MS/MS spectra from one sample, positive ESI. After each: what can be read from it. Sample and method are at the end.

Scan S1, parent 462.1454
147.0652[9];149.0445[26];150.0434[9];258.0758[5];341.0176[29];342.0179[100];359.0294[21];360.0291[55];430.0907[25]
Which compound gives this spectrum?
Low-mass fragments fit 149.0445 C5H9O5+, 147.0652 C6H11O4+. Observed at 16.2 min.

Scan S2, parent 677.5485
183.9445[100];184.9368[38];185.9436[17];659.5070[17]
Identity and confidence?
Reads as inorganic or metal-containing ion. Estimated probability 0.65. Observed at 16.1 min.

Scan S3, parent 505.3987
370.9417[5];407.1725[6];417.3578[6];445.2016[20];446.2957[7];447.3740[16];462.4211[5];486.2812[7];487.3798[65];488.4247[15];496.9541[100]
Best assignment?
Best ion formula, uncertain: C30H53N2O4+. This scan alone may not settle the call. Much of the strong signal is not assigned to this ion. Observed at 16.0 min.

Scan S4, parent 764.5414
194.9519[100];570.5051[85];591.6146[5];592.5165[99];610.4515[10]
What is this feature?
Best ion formula, uncertain: C40H79NO10P+. This scan alone may not settle the call. Observed at 16.0 min.

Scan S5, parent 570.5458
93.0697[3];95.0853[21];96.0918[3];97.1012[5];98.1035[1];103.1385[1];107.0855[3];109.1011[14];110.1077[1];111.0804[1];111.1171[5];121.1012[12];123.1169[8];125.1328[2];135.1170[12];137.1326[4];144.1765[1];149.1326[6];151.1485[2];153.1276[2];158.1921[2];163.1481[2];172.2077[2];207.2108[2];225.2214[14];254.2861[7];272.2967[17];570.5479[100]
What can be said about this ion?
Low-mass fragments fit 163.1481 C12H19+, 153.1276 C10H17O+, 151.1485 C11H19+, 149.1326 C11H17+, 137.1326 C10H17+, 135.1170 C10H15+, 125.1328 C9H17+, 123.1169 C9H15+, 121.1012 C9H13+, 111.1171 C8H15+, 111.0804 C7H11O+, 109.1011 C8H13+, 107.0855 C8H11+, 97.1012 C7H13+, 95.0853 C7H11+, 93.0697 C7H9+. Observed at 15.9 min.

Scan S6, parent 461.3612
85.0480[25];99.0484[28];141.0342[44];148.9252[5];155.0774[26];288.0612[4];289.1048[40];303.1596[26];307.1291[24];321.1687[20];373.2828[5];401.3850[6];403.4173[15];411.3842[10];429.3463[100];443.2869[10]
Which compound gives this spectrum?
Best ion formula, uncertain: C29H49O4+. This scan alone may not settle the call. Much of the strong signal is not assigned to this ion. Observed at 16.1 min.

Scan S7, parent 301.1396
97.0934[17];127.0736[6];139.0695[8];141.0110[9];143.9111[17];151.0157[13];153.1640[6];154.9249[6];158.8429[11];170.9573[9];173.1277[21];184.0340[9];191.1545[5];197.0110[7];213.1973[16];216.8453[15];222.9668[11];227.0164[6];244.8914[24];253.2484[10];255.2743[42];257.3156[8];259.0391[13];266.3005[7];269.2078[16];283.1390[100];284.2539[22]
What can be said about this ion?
Composition C16H22NaO4+; not identified further. Another ion of the same compound would help confirm this. Observed at 16.0 min.

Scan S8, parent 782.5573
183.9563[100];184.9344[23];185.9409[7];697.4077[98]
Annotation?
A weak lead: PC 36:5, C44H78NO8P, [M+H]+. The selected precursor is its M+2 isotope peak. Estimated probability 0.63. Observed at 16.1 min.

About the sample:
Source: Homo sapiens
MS platform: LTQ Velos ETD
Method: LC-MS/MS lipidomics positive mode
Material: blood plasma
Clinical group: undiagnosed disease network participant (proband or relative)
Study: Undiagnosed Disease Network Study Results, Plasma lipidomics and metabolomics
